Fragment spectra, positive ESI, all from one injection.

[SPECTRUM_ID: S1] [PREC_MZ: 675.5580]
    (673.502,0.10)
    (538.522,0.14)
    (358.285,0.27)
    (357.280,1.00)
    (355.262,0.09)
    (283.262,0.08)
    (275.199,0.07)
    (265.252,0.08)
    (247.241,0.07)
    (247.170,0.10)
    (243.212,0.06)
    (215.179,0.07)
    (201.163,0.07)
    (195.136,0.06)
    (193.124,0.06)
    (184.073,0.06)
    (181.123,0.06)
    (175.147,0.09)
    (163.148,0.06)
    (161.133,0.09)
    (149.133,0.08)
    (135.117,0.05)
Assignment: Fragment formulas: 357.280 C24H37O2+, 247.170 C16H23O2+. C42H75O6+; most likely C42H74O6 as [M+H]+. No structure assigned. Confidence 0.86. Elutes at 10.0 min.
Possible structures for C42H74O6 [M+H]+ (probability): CCCCCCC(O)CCCCCCCCCCC(=O)OC1CCC2(C)C(CCC3C2CC(O)C2(C)C(C(C)CCC(=O)O)CCC32)C1 (in silico), p=0.08; CCCCCCC(O)CCCCCCCCCCC(=O)OC1CCC2(C)C(C1)CC(O)C1C2CCC2(C)C(C(C)CCC(=O)O)CCC12 (in silico), p=0.06; none of these, p=0.86

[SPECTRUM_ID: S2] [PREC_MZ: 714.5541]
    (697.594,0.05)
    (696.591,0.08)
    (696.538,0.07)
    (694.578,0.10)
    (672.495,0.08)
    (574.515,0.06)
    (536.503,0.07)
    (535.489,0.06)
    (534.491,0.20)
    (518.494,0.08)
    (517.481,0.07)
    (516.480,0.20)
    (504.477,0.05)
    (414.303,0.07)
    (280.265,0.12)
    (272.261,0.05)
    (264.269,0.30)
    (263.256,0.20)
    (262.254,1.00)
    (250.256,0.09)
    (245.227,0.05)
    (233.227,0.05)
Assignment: Neutral losses: C6H12O6 to 534.491. Fragments: 534.491 C34H64NO3+, 516.480 C34H62NO2+, 264.269 C18H34N+, 262.254 C18H32N+. A weak lead: HexCer 34:2;O3, C40H75NO9, [M+H]+. Confidence 0.93. Elutes at 9.9 min.

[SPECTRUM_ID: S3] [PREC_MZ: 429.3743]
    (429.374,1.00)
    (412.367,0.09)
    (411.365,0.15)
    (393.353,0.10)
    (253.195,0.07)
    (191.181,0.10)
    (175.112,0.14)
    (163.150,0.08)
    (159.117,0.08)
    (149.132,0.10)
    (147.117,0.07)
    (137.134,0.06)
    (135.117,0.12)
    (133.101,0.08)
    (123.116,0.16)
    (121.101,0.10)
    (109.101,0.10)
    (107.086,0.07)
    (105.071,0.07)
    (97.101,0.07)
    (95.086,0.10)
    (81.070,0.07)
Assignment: Neutral losses: H2O to 411.365, 2 H2O to 393.353. Fragments: 175.112 C12H15O+, 135.117 C10H15+, 123.116 C9H15+, 95.086 C7H11+. C29H49O2+; most likely C29H48O2 as [M+H]+. No structure assigned. Confidence 0.88. Elutes at 10.0 min.
Possible structures for C29H48O2 [M+H]+ (probability): Stigmastane-3,6-dione, CCC(CCC(C)C1CCC2C3CC(=O)C4CC(=O)CCC4(C)C3CCC12C)C(C)C, p=0.23; CCC(CCC(C)C1CCC2C3C(=O)C=C4CC(O)CCC4(C)C3CCC12C)C(C)C, p=0.13; CCC(CCC(C)C1CCC2C3C(C=O)=C4CC(O)CCC4(C)C3CCC12C)C(C)C, p=0.10; none of these, p=0.54

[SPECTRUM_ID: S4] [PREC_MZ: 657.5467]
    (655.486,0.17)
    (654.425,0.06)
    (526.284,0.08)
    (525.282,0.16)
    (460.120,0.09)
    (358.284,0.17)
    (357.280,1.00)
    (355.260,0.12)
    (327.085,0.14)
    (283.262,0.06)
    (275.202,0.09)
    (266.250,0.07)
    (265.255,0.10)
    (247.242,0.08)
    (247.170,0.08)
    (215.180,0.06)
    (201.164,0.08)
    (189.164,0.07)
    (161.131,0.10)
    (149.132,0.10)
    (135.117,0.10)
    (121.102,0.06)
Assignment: Tentative composition C42H73O5+. This ion alone may not settle the call. Confidence 0.87. Elutes at 10.0 min.

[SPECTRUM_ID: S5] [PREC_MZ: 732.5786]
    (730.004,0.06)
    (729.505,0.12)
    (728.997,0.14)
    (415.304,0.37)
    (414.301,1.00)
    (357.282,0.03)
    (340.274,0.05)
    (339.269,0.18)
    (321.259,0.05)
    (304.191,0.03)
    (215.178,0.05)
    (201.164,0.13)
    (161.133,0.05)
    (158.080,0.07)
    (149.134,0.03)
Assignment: C44H78NO7+; most likely C44H77NO7 as [M+H]+. No structure assigned. A better scan would help confirm this. Confidence 0.81. Elutes at 9.8 min.
Possible structures for C44H77NO7 [M+H]+ (probability): CCCCCCC(O)CCCCCCCCCCC(=O)OC1CCC2(C)C(CCC3C2CC(O)C2(C)C(C(C)CCC(=O)NCC(=O)O)CCC32)C1 (in silico), p=0.13; none of these, p=0.87

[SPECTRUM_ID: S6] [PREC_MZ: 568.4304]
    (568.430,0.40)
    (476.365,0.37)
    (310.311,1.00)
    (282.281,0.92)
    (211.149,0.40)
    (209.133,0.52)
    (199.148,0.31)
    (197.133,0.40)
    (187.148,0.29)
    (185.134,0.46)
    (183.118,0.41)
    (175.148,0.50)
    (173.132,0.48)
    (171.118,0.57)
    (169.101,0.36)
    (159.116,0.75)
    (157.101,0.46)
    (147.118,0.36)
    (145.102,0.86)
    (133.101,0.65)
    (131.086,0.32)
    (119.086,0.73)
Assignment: Low-mass fragments fit 173.132 C13H17+, 171.118 C13H15+, 145.102 C11H13+, 133.101 C10H13+, 119.086 C9H11+. Elutes at 9.7 min.

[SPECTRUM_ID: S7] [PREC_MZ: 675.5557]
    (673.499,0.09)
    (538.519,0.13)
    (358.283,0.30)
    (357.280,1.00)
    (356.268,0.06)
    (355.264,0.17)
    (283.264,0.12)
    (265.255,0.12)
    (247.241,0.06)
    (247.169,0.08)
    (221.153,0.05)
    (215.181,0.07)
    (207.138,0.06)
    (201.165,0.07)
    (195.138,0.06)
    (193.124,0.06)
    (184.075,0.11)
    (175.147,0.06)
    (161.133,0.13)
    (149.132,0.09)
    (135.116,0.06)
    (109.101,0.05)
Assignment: Fragment formulas: 357.280 C24H37O2+, 355.264 C24H35O2+, 161.133 C12H17+. C42H75O6+; most likely C42H74O6 as [M+H]+. No structure assigned. Confidence 0.86. Elutes at 9.9 min.
Possible structures for C42H74O6 [M+H]+ (probability): CCCCCCC(O)CCCCCCCCCCC(=O)OC1CCC2(C)C(CCC3C2CC(O)C2(C)C(C(C)CCC(=O)O)CCC32)C1 (in silico), p=0.08; CCCCCCC(O)CCCCCCCCCCC(=O)OC1CCC2(C)C(C1)CC(O)C1C2CCC2(C)C(C(C)CCC(=O)O)CCC12 (in silico), p=0.06; none of these, p=0.86

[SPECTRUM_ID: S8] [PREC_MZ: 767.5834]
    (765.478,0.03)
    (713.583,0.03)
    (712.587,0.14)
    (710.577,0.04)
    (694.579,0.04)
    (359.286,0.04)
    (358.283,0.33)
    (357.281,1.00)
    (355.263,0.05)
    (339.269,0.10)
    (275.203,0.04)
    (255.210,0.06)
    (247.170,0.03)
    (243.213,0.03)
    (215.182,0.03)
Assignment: Ion formula C48H79O7+; adduct and structure open. A better scan would help confirm this. Elutes at 9.6 min.

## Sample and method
Species: Homo sapiens
Instrument: maXis
Preparation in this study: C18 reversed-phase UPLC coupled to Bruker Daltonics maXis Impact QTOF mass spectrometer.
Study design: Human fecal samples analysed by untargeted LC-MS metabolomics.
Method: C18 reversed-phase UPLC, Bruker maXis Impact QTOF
Material: feces
Dataset: ONR - Human- QTOF
MassIVE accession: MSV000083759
